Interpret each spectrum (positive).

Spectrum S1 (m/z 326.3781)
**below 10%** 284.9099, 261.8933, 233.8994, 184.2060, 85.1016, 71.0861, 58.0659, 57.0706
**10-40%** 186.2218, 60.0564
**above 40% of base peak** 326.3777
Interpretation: Assigned ions: 186.2218 C12H28N+, 58.0659 C3H8N+, 57.0706 C4H9+. Tentatively Didecyl-dimethylammonium, CCCCCCCCCC[N+](C)(C)CCCCCCCCCC or a related isomer (C22H48N, [M]+). Class: Organonitrogen compounds. RT 7.0 min.
Candidates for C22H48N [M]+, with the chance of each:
65% Didecyl-dimethylammonium, CCCCCCCCCC[N+](C)(C)CCCCCCCCCC
35% none of these

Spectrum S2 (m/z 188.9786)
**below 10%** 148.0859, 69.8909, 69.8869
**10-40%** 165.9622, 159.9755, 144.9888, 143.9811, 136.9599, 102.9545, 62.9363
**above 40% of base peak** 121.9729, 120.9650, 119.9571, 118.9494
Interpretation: Reads as inorganic or metal-containing ion. RT 7.1 min.

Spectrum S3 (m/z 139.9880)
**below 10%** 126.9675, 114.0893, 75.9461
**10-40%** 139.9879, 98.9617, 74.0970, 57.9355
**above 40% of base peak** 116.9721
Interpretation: Reads as inorganic or metal-containing ion. This scan alone may not settle the call. RT 7.1 min.

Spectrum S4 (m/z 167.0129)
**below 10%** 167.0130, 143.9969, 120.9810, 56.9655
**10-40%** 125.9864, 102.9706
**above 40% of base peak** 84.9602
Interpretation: Reads as inorganic or metal-containing ion. RT 7.1 min.

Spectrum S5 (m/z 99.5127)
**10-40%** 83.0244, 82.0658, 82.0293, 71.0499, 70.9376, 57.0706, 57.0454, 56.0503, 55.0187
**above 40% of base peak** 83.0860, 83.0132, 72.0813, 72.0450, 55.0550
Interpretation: Formula: undetermined. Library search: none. RT 7.1 min.

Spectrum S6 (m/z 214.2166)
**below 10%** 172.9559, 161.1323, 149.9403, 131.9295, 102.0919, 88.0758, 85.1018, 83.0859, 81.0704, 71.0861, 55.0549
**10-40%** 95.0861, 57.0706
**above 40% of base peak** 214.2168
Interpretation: Main product ions: 95.0861 C7H11+, 85.1018 C6H13+, 71.0861 C5H11+, 57.0706 C4H9+. Likely formula C13H27NO ([M+H]+, ion C13H28NO+). RT 7.1 min.
Candidates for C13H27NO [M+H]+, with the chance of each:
9% N,N-dimethylundecanamide, CCCCCCCCCCC(=O)N(C)C
5% N-methyldodecanamide, CCCCCCCCCCCC(=O)NC
4% Tridecanamide, CCCCCCCCCCCCC(N)=O
3% N-ethylundecanamide, CCCCCCCCCCC(=O)NCC
79% none of these

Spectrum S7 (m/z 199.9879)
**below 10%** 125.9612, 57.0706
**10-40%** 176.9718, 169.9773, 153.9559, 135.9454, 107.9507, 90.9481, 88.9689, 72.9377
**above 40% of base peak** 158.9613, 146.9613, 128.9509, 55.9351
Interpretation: Reads as inorganic or metal-containing ion. RT 7.2 min.

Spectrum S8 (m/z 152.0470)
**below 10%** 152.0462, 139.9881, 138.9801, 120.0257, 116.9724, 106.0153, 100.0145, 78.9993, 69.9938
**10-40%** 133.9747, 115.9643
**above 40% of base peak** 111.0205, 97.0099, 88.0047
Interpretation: Best ion formula, uncertain: C6H11KNO+. This ion alone may not settle the call. Much of the strong signal is not assigned to this ion. RT 7.2 min.

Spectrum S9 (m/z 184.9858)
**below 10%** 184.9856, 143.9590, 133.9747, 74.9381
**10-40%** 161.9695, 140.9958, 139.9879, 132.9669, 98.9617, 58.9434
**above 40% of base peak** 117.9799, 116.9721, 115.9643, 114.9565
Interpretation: Reads as inorganic or metal-containing ion. RT 7.2 min.

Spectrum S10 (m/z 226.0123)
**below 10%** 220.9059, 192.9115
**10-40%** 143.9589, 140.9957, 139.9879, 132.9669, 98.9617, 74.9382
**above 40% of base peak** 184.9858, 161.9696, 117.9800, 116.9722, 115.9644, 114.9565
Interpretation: Reads as inorganic or metal-containing ion. RT 7.2 min.

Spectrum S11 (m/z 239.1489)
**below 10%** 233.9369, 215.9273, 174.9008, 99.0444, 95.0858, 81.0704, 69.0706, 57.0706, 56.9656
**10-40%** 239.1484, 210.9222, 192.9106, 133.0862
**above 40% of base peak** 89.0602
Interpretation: Fragment formulas: 133.0862 C6H13O3+, 89.0602 C4H9O2+. [M+H]+ of C10H22O6, probably pentaethylene glycol, OCCOCCOCCOCCOCCO. Class: Organooxygen compounds. RT 7.2 min.
Candidates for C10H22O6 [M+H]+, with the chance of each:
88% pentaethylene glycol, OCCOCCOCCOCCOCCO
12% none of these

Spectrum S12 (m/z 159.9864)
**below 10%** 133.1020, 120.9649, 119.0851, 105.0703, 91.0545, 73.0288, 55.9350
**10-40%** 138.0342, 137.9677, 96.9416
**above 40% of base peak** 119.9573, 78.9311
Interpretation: Reads as inorganic or metal-containing ion. RT 7.3 min.

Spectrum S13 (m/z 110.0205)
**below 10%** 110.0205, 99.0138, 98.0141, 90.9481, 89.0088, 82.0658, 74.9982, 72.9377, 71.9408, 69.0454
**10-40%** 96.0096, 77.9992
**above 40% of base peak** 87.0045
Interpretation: Likely magnesium adduct ion: MgC2H4N3O+. This scan alone may not settle the call. RT 7.3 min.

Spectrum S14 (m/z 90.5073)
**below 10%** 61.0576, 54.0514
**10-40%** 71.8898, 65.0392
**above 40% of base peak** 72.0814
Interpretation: Formula: undetermined. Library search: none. RT 7.3 min.

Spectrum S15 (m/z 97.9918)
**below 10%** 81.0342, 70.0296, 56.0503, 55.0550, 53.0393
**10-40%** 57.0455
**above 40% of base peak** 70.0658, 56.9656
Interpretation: Formula: undetermined. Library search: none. RT 7.3 min.

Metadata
Mass spectrometer: Q Exactive
Sample metadata: run type: blank; method: polar C18, positive mode, Q Exactive
Data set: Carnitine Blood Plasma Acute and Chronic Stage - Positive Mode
